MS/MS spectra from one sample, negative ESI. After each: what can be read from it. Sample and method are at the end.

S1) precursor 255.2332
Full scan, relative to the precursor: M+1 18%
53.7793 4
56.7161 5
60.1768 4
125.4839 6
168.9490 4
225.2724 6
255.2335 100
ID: Composition C16H31O2-; not identified further. A better scan would help confirm this. RT 680 s. Collision energy 77.

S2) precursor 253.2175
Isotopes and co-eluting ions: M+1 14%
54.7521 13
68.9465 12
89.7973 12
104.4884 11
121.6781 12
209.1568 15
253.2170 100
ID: Composition C16H29O2-; not identified further. A better scan would help confirm this. RT 681 s. Collision energy 77.

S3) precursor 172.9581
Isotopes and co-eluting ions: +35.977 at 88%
75.9523 8
76.9703 28 "CHO2S- (loss of CH4O3S)"
134.1781 8
154.9474 100 "C2H3O4S2- (loss of H2O)"
ID: Best ion formula, uncertain: C2H5O5S2-. A better scan would help confirm this. (p = 0.83). RT 682 s. Collision energy 77.

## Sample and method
Source: Escherichia coli
Instrument: Thermo Orbitrap Exploris 240
Preparation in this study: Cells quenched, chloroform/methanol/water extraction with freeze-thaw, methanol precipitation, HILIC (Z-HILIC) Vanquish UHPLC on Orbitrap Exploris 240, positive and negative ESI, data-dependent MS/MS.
Time: 4 h
Strain: clinical isolate
Dose: 4x MIC
Material: bacterial cell pellet
Dataset: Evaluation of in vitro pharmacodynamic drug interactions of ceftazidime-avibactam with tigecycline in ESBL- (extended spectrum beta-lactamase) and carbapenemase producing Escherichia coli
